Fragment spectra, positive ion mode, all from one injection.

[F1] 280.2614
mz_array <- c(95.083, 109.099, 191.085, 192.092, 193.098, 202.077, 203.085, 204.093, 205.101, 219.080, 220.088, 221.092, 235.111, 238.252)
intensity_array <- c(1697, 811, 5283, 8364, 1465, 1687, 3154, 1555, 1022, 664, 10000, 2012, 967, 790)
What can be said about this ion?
Tentative composition C18H34NO+. This scan alone may not settle the call. Some main peaks are unassigned, so the spectrum may be mixed. Eluted at 650 s.

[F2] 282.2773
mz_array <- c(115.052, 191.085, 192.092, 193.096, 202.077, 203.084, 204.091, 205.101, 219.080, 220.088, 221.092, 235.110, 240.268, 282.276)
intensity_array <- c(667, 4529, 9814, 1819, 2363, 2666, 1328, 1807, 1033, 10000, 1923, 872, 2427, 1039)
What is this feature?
Tentative composition C18H36NO+. This scan alone may not settle the call. Some main peaks are unassigned, so the spectrum may be mixed. Eluted at 685 s.

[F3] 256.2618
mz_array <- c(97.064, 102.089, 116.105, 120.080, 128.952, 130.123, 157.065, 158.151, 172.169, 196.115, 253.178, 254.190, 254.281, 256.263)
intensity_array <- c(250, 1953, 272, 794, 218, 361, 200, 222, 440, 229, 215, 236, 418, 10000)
ann <- c("C6H9O+ (C10H25N lost)", "C5H12NO+ (C11H22 lost)", "C6H14NO+ (C10H20 lost)", NA, NA, "C7H16NO+ (C9H18 lost)", NA, "C9H20NO+ (C7H14 lost)", "C10H22NO+ (C6H12 lost)", NA, NA, NA, NA, "precursor")
Identity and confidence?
Tentative composition C16H34NO+. Class: Fatty Acyls. Eluted at 728 s.
Possible structures for C16H33NO [M+H]+ (probability): N,N-dimethyltetradecanamide, CCCCCCCCCCCCCC(=O)N(C)C: 0.06; N-(9-methyldecyl)pentanamide, CCCCC(=O)NCCCCCCCCC(C)C: 0.05; something else: 0.89

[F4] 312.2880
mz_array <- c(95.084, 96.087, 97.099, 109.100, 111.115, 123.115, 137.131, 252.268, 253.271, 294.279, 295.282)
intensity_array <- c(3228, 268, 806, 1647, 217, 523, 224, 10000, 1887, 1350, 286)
ann <- c("C7H11+", NA, "C7H13+", "C8H13+", NA, "C9H15+ (C10H23NO2 lost)", NA, "C17H34N+ (C2H4O2 lost)", NA, "C19H36NO+ (H2O lost)", NA)
Which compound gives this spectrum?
Tentative composition C19H38NO2+. This scan alone may not settle the call. Eluted at 674 s.

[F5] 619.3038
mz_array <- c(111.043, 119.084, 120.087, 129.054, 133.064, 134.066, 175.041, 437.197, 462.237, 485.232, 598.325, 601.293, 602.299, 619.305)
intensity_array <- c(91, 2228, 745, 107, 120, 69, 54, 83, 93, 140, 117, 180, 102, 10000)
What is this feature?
Ranked ion formulas (unconfirmed): C28H47N2O13+ (score 0.14, explains 94%). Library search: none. Eluted at 751 s.

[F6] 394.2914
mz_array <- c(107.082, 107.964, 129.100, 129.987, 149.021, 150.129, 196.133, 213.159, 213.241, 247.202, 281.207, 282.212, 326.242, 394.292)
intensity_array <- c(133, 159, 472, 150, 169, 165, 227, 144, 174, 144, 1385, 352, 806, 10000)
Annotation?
No confident formula. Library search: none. Eluted at 669 s.

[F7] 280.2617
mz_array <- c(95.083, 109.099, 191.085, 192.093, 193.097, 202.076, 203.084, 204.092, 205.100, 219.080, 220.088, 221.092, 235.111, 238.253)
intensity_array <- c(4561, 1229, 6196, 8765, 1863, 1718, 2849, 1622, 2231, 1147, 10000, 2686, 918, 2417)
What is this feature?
Tentative composition C18H34NO+. This scan alone may not settle the call. Some main peaks are unassigned, so the spectrum may be mixed. Eluted at 647 s.

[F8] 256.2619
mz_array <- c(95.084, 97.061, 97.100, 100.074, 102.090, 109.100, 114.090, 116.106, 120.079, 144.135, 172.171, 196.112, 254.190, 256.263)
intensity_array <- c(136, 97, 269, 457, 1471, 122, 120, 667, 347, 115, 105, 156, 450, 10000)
ann <- c("C7H11+ (C9H23NO lost)", NA, "C7H13+ (C9H21NO lost)", "C5H10NO+ (C11H24 lost)", "C5H12NO+ (C11H22 lost)", "C8H13+ (C8H21NO lost)", "C6H12NO+ (C10H22 lost)", "C6H14NO+ (C10H20 lost)", NA, NA, NA, NA, NA, "precursor")
Identity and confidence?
C16H34NO+; most likely C16H33NO as [M+H]+. No structure assigned. Class: Fatty Acyls. Eluted at 729 s.
Possible structures for C16H33NO [M+H]+ (probability): Palmitamide, CCCCCCCCCCCCCCCC(N)=O: 0.10; N,N-dimethyltetradecanamide, CCCCCCCCCCCCCC(=O)N(C)C: 0.05; N-methylpentadecanamide, CCCCCCCCCCCCCCC(=O)NC: 0.04; something else: 0.81

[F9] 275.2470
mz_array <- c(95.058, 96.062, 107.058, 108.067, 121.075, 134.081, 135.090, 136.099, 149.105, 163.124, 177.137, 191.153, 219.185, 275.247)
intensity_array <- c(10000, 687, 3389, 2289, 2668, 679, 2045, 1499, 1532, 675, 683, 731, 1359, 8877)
ann <- c("C5H7N2+ (C13H24 lost)", NA, "C6H7N2+ (C12H24 lost)", NA, "C7H9N2+ (C11H22 lost)", NA, "C8H11N2+ (C10H20 lost)", NA, "C9H13N2+ (C9H18 lost)", NA, "C11H17N2+ (C7H14 lost)", "C12H19N2+ (C6H12 lost)", "C14H23N2+ (C4H8 lost)", "precursor")
What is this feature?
Tentative composition C18H31N2+. This scan alone may not settle the call. Eluted at 769 s.

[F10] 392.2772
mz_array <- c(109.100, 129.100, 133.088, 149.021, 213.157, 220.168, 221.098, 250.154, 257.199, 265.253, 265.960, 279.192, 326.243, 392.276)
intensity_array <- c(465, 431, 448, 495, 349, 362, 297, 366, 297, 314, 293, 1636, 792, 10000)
ann <- c(NA, NA, NA, NA, NA, "C14H22NO+ (C7H17NaO3 lost)", NA, NA, NA, "C18H33O+ (C3H6NNaO3 lost)", NA, NA, NA, "precursor")
Identity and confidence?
C21H39NNaO4+; most likely C21H39NO4 as [M+Na]+. No structure assigned. Class: Carboxylic acids and derivatives. This ion alone may not settle the call. Eluted at 631 s.

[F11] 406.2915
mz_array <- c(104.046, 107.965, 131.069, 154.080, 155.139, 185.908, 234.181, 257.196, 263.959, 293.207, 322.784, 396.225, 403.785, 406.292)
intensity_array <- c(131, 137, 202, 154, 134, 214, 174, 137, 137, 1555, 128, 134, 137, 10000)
ann <- c("C5H7NNa+", NA, "C6H11O3+", NA, NA, NA, NA, NA, NA, NA, NA, NA, NA, "precursor")
Annotation?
C22H41NNaO4+; most likely C22H41NO4 as [M+Na]+. No structure assigned. Class: Carboxylic acids and derivatives. This ion alone may not settle the call. Eluted at 663 s.

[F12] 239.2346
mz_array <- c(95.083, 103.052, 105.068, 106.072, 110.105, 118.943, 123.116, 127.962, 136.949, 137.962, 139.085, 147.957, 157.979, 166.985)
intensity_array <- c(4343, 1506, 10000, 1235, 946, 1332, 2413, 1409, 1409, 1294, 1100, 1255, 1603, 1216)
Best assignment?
Tentative composition C16H31O+. Some main peaks are unassigned, so the spectrum may be mixed. Eluted at 757 s.

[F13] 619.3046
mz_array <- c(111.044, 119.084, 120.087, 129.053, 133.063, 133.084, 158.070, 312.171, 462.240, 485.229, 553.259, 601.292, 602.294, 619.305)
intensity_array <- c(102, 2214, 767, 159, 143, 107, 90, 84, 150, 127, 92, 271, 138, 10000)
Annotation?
Neutral losses: H2O to 601.292. No confident formula. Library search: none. Eluted at 750 s.

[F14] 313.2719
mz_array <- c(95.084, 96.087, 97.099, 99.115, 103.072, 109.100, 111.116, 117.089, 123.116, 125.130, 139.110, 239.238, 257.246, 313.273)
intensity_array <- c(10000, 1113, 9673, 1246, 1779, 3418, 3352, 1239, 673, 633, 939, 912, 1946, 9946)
ann <- c("C7H11+", NA, "C7H13+", "C7H15+", NA, "C8H13+", "C8H15+", "C6H13O2+ (C13H24O lost)", "C9H15+ (C10H22O3 lost)", "C9H17+ (C10H20O3 lost)", "C9H15O+ (C10H22O2 lost)", NA, "C16H33O2+ (C3H4O lost)", "precursor")
Which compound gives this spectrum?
Likely the lipid MG 16:0 (C19H38O4, [M+H-H2O]+). Eluted at 743 s.

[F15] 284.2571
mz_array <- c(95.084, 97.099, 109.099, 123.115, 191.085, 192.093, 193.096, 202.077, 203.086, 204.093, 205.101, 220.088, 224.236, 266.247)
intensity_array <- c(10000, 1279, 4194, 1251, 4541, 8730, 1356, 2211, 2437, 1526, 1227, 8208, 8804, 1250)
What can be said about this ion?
Ion formula C17H34NO2+; adduct and structure open. Some main peaks are unassigned, so the spectrum may be mixed. Eluted at 620 s.

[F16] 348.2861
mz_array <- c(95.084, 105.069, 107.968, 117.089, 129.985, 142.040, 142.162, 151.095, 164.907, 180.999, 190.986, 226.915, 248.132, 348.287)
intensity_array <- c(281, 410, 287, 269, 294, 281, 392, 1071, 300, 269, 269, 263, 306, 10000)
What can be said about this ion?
Tentative composition C20H39NNaO2+. This ion alone may not settle the call. Eluted at 717 s.

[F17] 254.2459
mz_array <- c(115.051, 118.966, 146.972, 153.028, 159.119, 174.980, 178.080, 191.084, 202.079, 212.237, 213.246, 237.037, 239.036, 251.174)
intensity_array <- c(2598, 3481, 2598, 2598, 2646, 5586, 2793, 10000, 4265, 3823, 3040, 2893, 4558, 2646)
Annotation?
Tentative composition C16H32NO+. This scan alone may not settle the call. Some main peaks are unassigned, so the spectrum may be mixed. Eluted at 613 s.

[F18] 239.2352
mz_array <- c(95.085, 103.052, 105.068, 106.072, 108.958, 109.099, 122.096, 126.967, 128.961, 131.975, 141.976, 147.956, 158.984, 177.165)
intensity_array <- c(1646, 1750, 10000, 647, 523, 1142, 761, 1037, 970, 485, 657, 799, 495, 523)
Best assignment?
Tentative composition C16H31O+. Some main peaks are unassigned, so the spectrum may be mixed. Eluted at 745 s.

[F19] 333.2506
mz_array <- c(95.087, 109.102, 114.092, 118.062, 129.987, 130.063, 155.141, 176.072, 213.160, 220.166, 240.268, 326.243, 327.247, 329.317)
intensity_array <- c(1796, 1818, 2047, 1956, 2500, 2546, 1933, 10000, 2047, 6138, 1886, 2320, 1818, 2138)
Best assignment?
By mass alone: 109.102 C8H13+. No confident formula. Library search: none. Eluted at 671 s.

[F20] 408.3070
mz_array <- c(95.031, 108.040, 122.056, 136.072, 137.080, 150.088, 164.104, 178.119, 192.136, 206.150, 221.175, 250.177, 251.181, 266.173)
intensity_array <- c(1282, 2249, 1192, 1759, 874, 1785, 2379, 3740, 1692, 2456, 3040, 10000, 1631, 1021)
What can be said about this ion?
Ranked ion formulas (unconfirmed): C24H42NO4+ (score 0.79, explains 92%). Under C24H42NO4+: assigned ions: 266.173 C15H24NO3+, 250.177 C15H24NO2+, 206.150 C13H20NO+, 192.136 C12H18NO+, 178.119 C11H16NO+, 164.104 C10H14NO+, 137.080 C5H13O4+, 95.031 C2H7O4+. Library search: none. Eluted at 783 s.

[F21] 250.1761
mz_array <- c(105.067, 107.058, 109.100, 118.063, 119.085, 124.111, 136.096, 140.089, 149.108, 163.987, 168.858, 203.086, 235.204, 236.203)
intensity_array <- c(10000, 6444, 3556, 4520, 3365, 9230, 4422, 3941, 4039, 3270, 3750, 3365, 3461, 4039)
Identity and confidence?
By mass alone: 124.111 C8H14N+. No confident formula. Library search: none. Eluted at 773 s.

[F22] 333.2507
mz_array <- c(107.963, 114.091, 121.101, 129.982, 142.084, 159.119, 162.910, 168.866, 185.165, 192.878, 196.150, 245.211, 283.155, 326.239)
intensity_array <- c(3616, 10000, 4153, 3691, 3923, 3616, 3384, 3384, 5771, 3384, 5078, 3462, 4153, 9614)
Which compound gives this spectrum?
By mass alone: 121.101 C9H13+. No confident formula. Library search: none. Eluted at 690 s.

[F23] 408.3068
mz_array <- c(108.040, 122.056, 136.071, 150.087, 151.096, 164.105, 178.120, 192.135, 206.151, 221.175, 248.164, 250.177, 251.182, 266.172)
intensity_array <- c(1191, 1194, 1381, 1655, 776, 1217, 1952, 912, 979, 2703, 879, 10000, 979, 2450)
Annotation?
Ranked ion formulas (unconfirmed): C24H42NO4+ (score 0.66, explains 92%). The first would be C24H41NO4 as [M+H]+. Under C24H42NO4+: fragments: 266.172 C15H24NO3+, 250.177 C15H24NO2+, 248.164 C15H22NO2+, 206.151 C13H20NO+, 192.135 C12H18NO+, 178.120 C11H16NO+, 164.105 C10H14NO+, 151.096 C6H15O4+. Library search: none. Eluted at 774 s.

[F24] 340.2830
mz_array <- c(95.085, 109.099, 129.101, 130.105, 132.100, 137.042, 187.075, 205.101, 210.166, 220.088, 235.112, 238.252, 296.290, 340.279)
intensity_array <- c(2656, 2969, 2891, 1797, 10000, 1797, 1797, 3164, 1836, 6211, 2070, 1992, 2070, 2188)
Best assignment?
Tentative composition C20H38NO3+. Some main peaks are unassigned, so the spectrum may be mixed. Eluted at 644 s.

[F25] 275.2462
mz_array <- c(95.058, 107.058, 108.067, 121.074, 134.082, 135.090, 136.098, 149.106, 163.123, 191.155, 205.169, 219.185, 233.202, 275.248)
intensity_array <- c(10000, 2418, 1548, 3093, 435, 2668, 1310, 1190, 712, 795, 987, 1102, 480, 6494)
ann <- c("C5H7N2+ (C13H24 lost)", "C6H7N2+ (C12H24 lost)", NA, "C7H9N2+ (C11H22 lost)", NA, "C8H11N2+ (C10H20 lost)", NA, "C9H13N2+ (C9H18 lost)", "C10H15N2+ (C8H16 lost)", NA, "C13H21N2+ (C5H10 lost)", "C14H23N2+ (C4H8 lost)", NA, "precursor")
Which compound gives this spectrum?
Tentative composition C18H31N2+. This scan alone may not settle the call. Eluted at 770 s.

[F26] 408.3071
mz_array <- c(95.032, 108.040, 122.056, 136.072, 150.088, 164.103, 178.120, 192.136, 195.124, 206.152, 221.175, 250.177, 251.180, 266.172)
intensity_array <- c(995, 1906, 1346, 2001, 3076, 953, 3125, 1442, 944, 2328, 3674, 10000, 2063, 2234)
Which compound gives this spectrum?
Ranked ion formulas (unconfirmed): C24H42NO4+ (score 0.54, explains 88%). Under C24H42NO4+: peaks explained: 266.172 C15H24NO3+, 250.177 C15H24NO2+, 206.152 C13H20NO+, 192.136 C12H18NO+, 178.120 C11H16NO+, 95.032 C2H7O4+. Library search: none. Eluted at 771 s.

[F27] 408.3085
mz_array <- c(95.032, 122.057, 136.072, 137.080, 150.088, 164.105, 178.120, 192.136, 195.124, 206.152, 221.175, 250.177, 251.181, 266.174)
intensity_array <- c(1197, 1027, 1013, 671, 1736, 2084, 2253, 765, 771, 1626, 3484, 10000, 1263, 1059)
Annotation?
Ranked ion formulas (unconfirmed): C24H42NO4+ (score 0.78, explains 95%). Under C24H42NO4+: fragments: 266.174 C15H24NO3+, 250.177 C15H24NO2+, 206.152 C13H20NO+, 192.136 C12H18NO+, 178.120 C11H16NO+, 164.105 C10H14NO+, 150.088 C9H12NO+, 137.080 C5H13O4+, 95.032 C2H7O4+. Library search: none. Eluted at 784 s.

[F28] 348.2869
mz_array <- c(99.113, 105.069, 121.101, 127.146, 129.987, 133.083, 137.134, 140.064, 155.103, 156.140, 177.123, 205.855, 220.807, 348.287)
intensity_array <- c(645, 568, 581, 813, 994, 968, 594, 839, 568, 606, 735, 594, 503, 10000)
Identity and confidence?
Tentative composition C22H38NO2+. This scan alone may not settle the call. Eluted at 704 s.

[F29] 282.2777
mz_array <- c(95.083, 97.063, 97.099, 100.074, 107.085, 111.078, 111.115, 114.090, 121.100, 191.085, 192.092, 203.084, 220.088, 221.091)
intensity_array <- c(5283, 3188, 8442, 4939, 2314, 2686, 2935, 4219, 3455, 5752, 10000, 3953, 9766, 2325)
ann <- c("C7H11+ (C11H25NO lost)", "C6H9O+ (C12H27N lost)", "C7H13+ (C11H23NO lost)", "C5H10NO+ (C13H26 lost)", "C8H11+ (C10H25NO lost)", "C7H11O+ (C11H25N lost)", "C8H15+ (C10H21NO lost)", "C6H12NO+ (C12H24 lost)", "C9H13+ (C9H23NO lost)", NA, NA, NA, NA, NA)
What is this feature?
Ion formula C18H36NO+; adduct and structure open. Eluted at 746 s.

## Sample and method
Organism or sample type: Xenorhabdus
MS platform: impact
Preparation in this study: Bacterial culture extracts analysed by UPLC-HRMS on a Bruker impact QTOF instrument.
Data set: Xenorhabdus Photorhabdus GoetheUni
Repository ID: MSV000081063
